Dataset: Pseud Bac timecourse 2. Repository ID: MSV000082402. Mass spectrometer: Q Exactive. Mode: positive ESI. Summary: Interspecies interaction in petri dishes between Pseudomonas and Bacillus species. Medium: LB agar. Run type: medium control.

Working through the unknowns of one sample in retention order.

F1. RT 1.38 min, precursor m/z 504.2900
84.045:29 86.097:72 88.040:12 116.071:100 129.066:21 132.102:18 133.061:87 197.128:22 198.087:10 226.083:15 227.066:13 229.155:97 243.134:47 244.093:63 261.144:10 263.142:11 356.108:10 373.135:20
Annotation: Low-mass fragments fit 129.066 C5H9N2O2+, 116.071 C5H10NO2+, 88.040 C3H6NO2+, 86.097 C5H12N+, 84.045 C4H6NO+. Possible markers: 84.045 (glutamate or glutamine fragment). No confident formula. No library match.

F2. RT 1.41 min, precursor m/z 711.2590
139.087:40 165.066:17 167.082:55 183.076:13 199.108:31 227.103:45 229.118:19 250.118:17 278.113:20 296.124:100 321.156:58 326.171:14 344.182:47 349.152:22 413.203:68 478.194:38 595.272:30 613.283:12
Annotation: Mass differences fit H3PO4 to 613.283. No confident formula. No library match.

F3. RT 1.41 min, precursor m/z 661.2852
84.081:25[C5H10N+] 116.071:3 129.102:35[C6H13N2O+] 130.086:6[C6H12NO2+] 134.010:3 147.113:30[C6H15N2O2+] 169.098:4[C8H13N2O2+] 226.156:25[C11H20N3O2+] 236.735:3 244.165:83[C11H22N3O3+] 255.097:15[C11H15N2O5+] 283.093:13 292.297:3 315.204:5 347.091:28 470.567:4 597.286:44[C26H41N6O10+] 661.285:100[C27H45N6O11S+ (precursor)]
Annotation: C27H45N6O11S+; most likely C27H44N6O11S as [M+H]+. No structure assigned. Class: Polypeptides. Confidence 0.84.

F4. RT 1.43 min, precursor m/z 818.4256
84.081:70[C5H10N+] 86.097:18[C5H12N+] 102.055:9[C4H8NO2+] 129.102:97[C6H13N2O+] 210.159:13[C11H20N3O+] 214.119:22[C9H16N3O3+] 222.124:17[C11H16N3O2+] 226.083:7 240.134:54[C11H18N3O3+] 244.093:19 256.165:17[C12H22N3O3+] 258.144:19[C11H20N3O4+] 321.192:18 339.204:17 343.162:20 357.176:11 357.214:25 818.424:100[C34H60N9O14+ (precursor)]
Annotation: C34H60N9O14+; most likely C17H28N4O7 as [2M+NH4]+. No structure assigned. Another ion of the same compound would help confirm this. Confidence 0.71.

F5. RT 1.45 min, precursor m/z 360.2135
84.081:3 86.097:100[C5H12N+] 129.102:10[C6H13N2O+] 130.106:5 199.180:43[C11H23N2O+] 227.176:17[C12H23N2O2+] 243.189:2 247.129:13[C10H19N2O5+] 247.184:1 314.080:2 332.091:1
Annotation: C16H30N3O6+; most likely C16H29N3O6 as [M+H]+. No structure assigned. Confidence 0.99.
Chance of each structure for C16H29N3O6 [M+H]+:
- Ile-Ile-Asp, CCC(C)C(N)C(=O)NC(C(=O)NC(CC(=O)O)C(=O)O)C(C)CC (0.11)
- Ile-Leu-Asp, CCC(C)C(N)C(=O)NC(CC(C)C)C(=O)NC(CC(=O)O)C(=O)O (0.09)
- Leu-Ile-Asp, CCC(C)C(NC(=O)C(N)CC(C)C)C(=O)NC(CC(=O)O)C(=O)O (0.08)
- Leu-Leu-Asp, CC(C)CC(N)C(=O)NC(CC(C)C)C(=O)NC(CC(=O)O)C(=O)O (0.06)
- other (0.66)

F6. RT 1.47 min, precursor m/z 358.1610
84.045:61[C4H6NO+] 86.096:13[C5H12N+] 102.055:12[C4H8NO2+] 104.053:8 110.071:26[C5H8N3+] 118.086:100[C5H12NO2+] 127.087:40[C6H11N2O+] 129.066:11[C5H9N2O2+] 130.050:5[C5H8NO3+] 156.077:37[C6H10N3O2+] 167.081:12[C8H11N2O2+] 175.090:14 183.113:10[C9H15N2O2+] 195.076:25[C9H11N2O3+] 213.087:18[C9H13N2O4+] 229.118:11[C10H17N2O4+] 241.082:23[C10H13N2O5+] 269.161:5
Annotation: Best ion formula, uncertain: C15H24N3O7+. Confidence 0.83.

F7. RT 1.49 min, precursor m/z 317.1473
84.045:24[C4H6NO+] 84.081:2 86.096:14[C5H12N+] 87.100:4 102.055:31[C4H8NO2+] 129.102:3[C6H13N2O+] 130.050:37[C5H8NO3+] 142.087:34[C7H12NO2+] 148.061:56[C5H10NO4+] 154.084:9[C6H13NNaO2+] 191.214:2 200.184:4 204.063:32[C9H11NNaO3+] 300.863:2 317.147:100[C15H22N2NaO4+ (precursor)]
Annotation: [M+Na]+ of C15H22N2O4; a weak lead is Ile-Tyr, CCC(C)C(N)C(=O)NC(Cc1ccc(O)cc1)C(=O)O or something close to it. Another ion of the same compound would help confirm this. Confidence 0.68.

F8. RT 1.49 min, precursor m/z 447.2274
84.045:5[C4H6NO+] 84.081:7[C5H10N+] 86.096:12[C5H12N+] 102.055:3 127.087:8[C6H11N2O+] 129.102:3 130.050:7[C5H8NO3+] 147.077:2 157.134:5[C8H17N2O+] 159.091:13[C10H11N2+] 166.053:27[C5H12NO3S+] 175.090:6[C7H15N2OS+] 199.108:22[C9H15N2O3+] 201.123:2 203.085:2 263.106:100[C10H19N2O4S+] 302.114:3 447.233:2
Annotation: C19H35N4O6S+; most likely C19H34N4O6S as [M+H]+. No structure assigned. Class: Polypeptides. Confidence 0.72.

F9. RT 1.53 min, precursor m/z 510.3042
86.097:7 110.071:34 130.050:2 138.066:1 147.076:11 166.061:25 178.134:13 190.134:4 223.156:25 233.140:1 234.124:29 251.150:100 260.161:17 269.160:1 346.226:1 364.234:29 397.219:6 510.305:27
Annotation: Low-mass fragments fit 147.076 C5H11N2O3+, 86.097 C5H12N+. No confident formula. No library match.

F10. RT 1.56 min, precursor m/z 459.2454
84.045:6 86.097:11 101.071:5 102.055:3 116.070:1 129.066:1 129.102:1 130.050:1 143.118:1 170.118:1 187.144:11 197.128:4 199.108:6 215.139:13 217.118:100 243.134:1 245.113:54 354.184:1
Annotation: Low-mass fragments fit 101.071 C4H9N2O+, 86.097 C5H12N+, 84.045 C4H6NO+. Tentative formulas, best first: C20H35N4O8+, score 0.28. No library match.

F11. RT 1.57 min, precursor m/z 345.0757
84.045:1 84.960:5 86.097:6 110.071:3 120.066:4 129.102:5 299.069:5[C20H11O3+] 317.081:100[C20H13O4+] 335.091:52 340.097:1 345.076:16[C21H13O5+ (precursor)]
Annotation: Best ion formula, uncertain: C21H13O5+. Confidence 0.72.

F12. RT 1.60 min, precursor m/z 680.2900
86.097:3 107.023:2 112.989:2 116.071:2 136.076:59[C8H10NO+] 145.061:11[C5H9N2O3+] 147.076:3 157.097:19[C7H13N2O2+] 159.077:3 167.081:2 185.092:35[C8H13N2O3+] 224.101:3 234.109:18 242.114:3 244.093:3 313.150:8 331.161:100 494.223:4
Annotation: Best ion formula, uncertain: C29H42N7O12+. Confidence 0.64.

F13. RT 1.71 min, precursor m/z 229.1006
84.044:1 86.097:1 104.053:2 116.071:1 125.071:21[C6H9N2O+] 153.066:2 153.102:10[C8H13N2O+] 181.097:100[C9H13N2O2+] 229.101:18[C10H17N2O2S+ (precursor)]
Annotation: [M+H]+ of C10H16N2O2S; a weak lead is cyclo(methionylpropyl), CSCCC1NC(=O)C2CCCN2C1=O or something close to it. Confidence 0.59.
Chance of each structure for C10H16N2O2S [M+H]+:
- cyclo(methionylpropyl), CSCCC1NC(=O)C2CCCN2C1=O (0.59)
- other (0.41)

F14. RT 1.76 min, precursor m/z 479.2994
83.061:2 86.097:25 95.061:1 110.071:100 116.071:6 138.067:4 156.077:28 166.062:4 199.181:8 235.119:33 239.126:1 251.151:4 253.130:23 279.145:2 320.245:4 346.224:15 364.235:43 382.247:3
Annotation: Low-mass fragments fit 116.071 C5H10NO2+, 86.097 C5H12N+. Possible markers: 86.097 (leucine or isoleucine immonium). No confident formula. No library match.

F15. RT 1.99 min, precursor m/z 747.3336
86.097:38[C5H12N+] 129.103:21[C6H13N2O+] 157.133:26[C8H17N2O+] 171.077:51[C7H11N2O3+] 203.102:68[C8H15N2O4+] 215.139:72[C10H19N2O3+] 216.143:37[C11H22NOS+] 219.080:62 241.082:28 247.075:100 283.093:26 299.136:18 300.119:10 317.146:54 318.112:68 415.128:23 431.196:19 500.217:24
Annotation: Best ion formula, uncertain: C30H51N8O12S+. Confidence 0.81.

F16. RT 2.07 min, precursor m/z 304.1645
80.074:1 86.097:3 107.929:1 110.072:2 116.071:2 120.081:2 127.087:3 130.066:2 132.082:3 144.081:3 146.060:9[C9H8NO+] 159.092:9[C10H11N2+] 188.071:100[C11H10NO2+] 205.097:87[C11H13N2O2+] 258.161:2 263.100:2 287.139:2 304.166:20[C16H22N3O3+ (precursor)]
Annotation: [M+H]+ of C16H21N3O3; a weak lead is Val-trp, CC(C)C(N)C(=O)NC(Cc1c[nH]c2ccccc12)C(=O)O or something close to it. Class: Carboxylic acids and derivatives. Confidence 0.63.
Chance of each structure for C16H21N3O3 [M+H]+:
- Val-trp, CC(C)C(N)C(=O)NC(Cc1c[nH]c2ccccc12)C(=O)O (0.63)
- 2-(2-aminopentanoylamino)-3-(1H-indol-3-yl)propanoic acid, CCCC(N)C(=O)NC(Cc1c[nH]c2ccccc12)C(=O)O (0.05)
- NCCCCC(=O)NC(Cc1c[nH]c2ccccc12)C(=O)O (in silico) (0.03)
- other (0.29)

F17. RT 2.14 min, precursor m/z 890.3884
110.071:7[C5H8N3+] 226.830:4 288.060:4 516.205:26 544.203:18 772.310:8 789.350:5 802.852:5 828.383:6 890.386:100[C37H57N9NaO15+ (precursor)]
Annotation: C37H57N9NaO15+; most likely C37H57N9O15 as [M+Na]+. No structure assigned. Another ion of the same compound would help confirm this. Confidence 0.76.

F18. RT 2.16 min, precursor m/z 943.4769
86.096:5[C5H12N+] 127.087:4 141.103:4[C7H13N2O+] 155.081:45[C7H11N2O2+] 186.124:13[C8H16N3O2+] 206.106:4 214.118:5[C9H16N3O3+] 226.119:7[C10H16N3O3+] 256.129:9 284.124:100[C12H18N3O5+] 369.213:19 397.207:28 445.898:5 472.240:7 478.266:5 496.279:14 610.318:4 730.359:23
Annotation: Best ion formula, uncertain: C40H67N10O16+. This scan alone may not settle the call. Confidence 0.72.

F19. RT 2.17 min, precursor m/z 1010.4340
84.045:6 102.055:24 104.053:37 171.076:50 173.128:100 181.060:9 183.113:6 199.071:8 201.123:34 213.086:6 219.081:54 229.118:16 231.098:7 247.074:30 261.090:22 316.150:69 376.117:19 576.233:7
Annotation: Low-mass fragments fit 171.076 C7H11N2O3+, 102.055 C4H8NO2+, 84.045 C4H6NO+. No confident formula. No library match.

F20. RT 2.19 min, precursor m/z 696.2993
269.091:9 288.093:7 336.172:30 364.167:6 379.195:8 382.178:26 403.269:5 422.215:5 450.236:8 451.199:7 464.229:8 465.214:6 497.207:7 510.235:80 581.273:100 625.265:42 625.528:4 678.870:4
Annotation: C28H47N7NaO10S+; most likely C28H47N7O10S as [M+Na]+. No structure assigned. Class: Polypeptides. Confidence 0.80.

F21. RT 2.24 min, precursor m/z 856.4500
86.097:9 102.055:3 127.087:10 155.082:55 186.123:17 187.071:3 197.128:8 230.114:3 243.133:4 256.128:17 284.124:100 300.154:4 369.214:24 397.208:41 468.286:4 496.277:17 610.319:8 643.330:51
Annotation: Low-mass fragments fit 155.082 C7H11N2O2+, 86.097 C5H12N+. No confident formula. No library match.

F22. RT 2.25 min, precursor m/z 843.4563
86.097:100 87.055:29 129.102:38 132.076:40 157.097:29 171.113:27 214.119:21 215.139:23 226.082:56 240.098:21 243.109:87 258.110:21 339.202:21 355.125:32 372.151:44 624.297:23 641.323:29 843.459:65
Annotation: Low-mass fragments fit 87.055 C3H7N2O+, 86.097 C5H12N+. Possible markers: 86.097 (leucine or isoleucine immonium). No confident formula. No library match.

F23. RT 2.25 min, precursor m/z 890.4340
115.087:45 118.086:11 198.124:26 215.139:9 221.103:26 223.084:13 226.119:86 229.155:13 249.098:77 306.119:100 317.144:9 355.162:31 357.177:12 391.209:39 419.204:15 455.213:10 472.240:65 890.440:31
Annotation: Low-mass fragments fit 118.086 C5H12NO2+, 115.087 C5H11N2O+. No confident formula. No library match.

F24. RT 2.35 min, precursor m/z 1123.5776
104.053:12[C4H10NS+] 185.092:7 203.102:3 229.155:100[C11H21N2O3+] 316.132:4 360.195:14 562.290:9
Annotation: Best ion formula, uncertain: C48H87N10O16S2+. Confidence 0.72.

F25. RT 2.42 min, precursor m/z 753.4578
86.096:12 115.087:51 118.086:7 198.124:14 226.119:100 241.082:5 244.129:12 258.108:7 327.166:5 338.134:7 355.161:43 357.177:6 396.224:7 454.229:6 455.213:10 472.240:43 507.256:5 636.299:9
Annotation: Low-mass fragments fit 118.086 C5H12NO2+, 115.087 C5H11N2O+, 86.096 C5H12N+. No confident formula. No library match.
